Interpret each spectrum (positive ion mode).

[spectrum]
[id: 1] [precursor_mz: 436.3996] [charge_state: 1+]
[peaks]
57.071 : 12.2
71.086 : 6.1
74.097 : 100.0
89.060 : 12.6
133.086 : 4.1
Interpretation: Tentative composition C24H54NO5+. Likely class: Organooxygen compounds. RT 11.4 min.
Peak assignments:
- 57.071 C4H9+
- 71.086 C5H11+

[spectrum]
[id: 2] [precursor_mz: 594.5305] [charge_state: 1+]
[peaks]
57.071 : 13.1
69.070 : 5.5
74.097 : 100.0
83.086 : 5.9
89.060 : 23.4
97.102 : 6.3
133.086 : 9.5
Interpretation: Tentative composition C33H72NO7+. RT 11.4 min.
Peak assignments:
- 57.071 C4H9+
- 69.070 C5H9+
- 83.086 C6H11+
- 97.102 C7H13+

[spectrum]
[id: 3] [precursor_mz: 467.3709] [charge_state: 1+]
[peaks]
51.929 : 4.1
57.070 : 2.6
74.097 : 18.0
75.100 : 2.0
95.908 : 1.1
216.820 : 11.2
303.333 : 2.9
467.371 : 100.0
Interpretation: Composition C26H52NaO5+; not identified further. This ion alone may not settle the call. RT 11.4 min.

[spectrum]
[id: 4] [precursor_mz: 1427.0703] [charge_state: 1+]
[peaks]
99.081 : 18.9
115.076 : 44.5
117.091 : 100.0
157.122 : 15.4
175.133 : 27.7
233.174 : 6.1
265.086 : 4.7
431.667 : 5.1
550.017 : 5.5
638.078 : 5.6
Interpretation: By mass alone: 117.091 C6H13O2+, 115.076 C6H11O2+, 99.081 C6H11O+. No confident formula. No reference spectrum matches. RT 11.5 min.

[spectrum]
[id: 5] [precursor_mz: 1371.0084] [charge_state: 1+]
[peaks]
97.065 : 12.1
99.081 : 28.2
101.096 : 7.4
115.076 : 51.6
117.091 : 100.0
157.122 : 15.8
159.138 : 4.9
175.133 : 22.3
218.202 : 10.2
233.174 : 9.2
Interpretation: [M+NH4]+ of C69H140O24, probably CC(O)COC(C)COC(C)COC(C)COC(C)COC(C)COC(C)COC(C)COC(C)COC(C)COC(C)COC(C)COC(C)COC(C)COC(C)COC(C)COC(C)COC(C)COC(C)COC(C)COC(C)COC(C)COC(C)CO. RT 11.5 min.
Candidates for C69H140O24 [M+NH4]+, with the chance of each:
- 0.71 CC(O)COC(C)COC(C)COC(C)COC(C)COC(C)COC(C)COC(C)COC(C)COC(C)COC(C)COC(C)COC(C)COC(C)COC(C)COC(C)COC(C)COC(C)COC(C)COC(C)COC(C)COC(C)COC(C)CO
- 0.29 not listed
Peak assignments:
- 97.065 C6H9O+
- 99.081 C6H11O+
- 101.096 C6H13O+
- 115.076 C6H11O2+
- 117.091 C6H13O2+
- 157.122 C9H17O2+
- 159.138 C9H19O2+
- 175.133 C9H19O3+

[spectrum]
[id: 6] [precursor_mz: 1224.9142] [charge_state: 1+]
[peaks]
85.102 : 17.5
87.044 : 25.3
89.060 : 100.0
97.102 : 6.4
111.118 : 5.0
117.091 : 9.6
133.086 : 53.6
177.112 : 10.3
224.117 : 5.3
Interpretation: By mass alone: 133.086 C6H13O3+, 117.091 C6H13O2+, 97.102 C7H13+, 89.060 C4H9O2+, 87.044 C4H7O2+, 85.102 C6H13+. No confident formula. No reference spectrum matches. RT 11.7 min.

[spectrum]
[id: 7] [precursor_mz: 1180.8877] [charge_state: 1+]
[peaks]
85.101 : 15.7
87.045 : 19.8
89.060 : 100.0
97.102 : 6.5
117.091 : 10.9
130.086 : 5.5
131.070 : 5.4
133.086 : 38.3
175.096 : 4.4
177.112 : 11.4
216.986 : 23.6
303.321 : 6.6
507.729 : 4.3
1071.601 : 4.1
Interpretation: By mass alone: 133.086 C6H13O3+, 130.086 C6H12NO2+, 117.091 C6H13O2+, 97.102 C7H13+, 89.060 C4H9O2+, 87.045 C4H7O2+, 85.101 C6H13+. No confident formula. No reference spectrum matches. RT 11.7 min.

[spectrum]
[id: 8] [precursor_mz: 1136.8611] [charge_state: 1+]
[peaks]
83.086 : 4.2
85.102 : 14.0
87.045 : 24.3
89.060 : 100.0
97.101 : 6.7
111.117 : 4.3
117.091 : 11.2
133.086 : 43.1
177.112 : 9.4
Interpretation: By mass alone: 133.086 C6H13O3+, 117.091 C6H13O2+, 97.101 C7H13+, 89.060 C4H9O2+, 87.045 C4H7O2+, 85.102 C6H13+. No confident formula. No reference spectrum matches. RT 11.7 min.

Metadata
MS platform: Q Exactive HF
Preparation in this study: Culture supernatant extracted by solid phase extraction (PPL); untargeted LC-MS/MS on Q Exactive HF.
Extract: solid phase extraction (PPL)
Run type: medium control
Title: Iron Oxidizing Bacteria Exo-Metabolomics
